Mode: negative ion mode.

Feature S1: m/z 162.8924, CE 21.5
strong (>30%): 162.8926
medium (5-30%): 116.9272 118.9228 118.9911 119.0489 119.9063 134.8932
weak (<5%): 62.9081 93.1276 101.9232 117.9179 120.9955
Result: Likely inorganic or metal-containing ion. The spectrum may be mixed. RT 2.4 min.

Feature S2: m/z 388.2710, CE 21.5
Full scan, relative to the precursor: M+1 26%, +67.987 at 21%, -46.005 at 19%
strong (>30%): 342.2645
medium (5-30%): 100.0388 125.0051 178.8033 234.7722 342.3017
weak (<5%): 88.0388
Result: Ion formula probably C20H38NO6-. This scan alone may not settle the call. RT 2.5 min.
Peak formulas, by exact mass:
  342.2645 C19H36NO4- loss of CH2O2

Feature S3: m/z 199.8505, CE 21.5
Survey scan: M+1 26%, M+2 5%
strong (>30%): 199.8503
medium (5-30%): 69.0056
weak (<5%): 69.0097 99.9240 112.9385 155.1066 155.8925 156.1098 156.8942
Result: Likely inorganic or metal-containing ion. This scan alone may not settle the call. RT 2.5 min.

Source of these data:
Source: Solanum lycopersicum
Mass spectrometer: Thermo Q Exactive Plus Orbitrap
Study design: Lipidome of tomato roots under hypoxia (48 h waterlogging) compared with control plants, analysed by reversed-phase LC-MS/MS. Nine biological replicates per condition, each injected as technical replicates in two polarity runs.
Sample: treatment: hypoxia (48 h waterlogging); method: C30 reversed phase, negative mode; extract: isopropanol/chloroform/methanol lipid extraction; strain: Moneymaker; material: roots
Dataset: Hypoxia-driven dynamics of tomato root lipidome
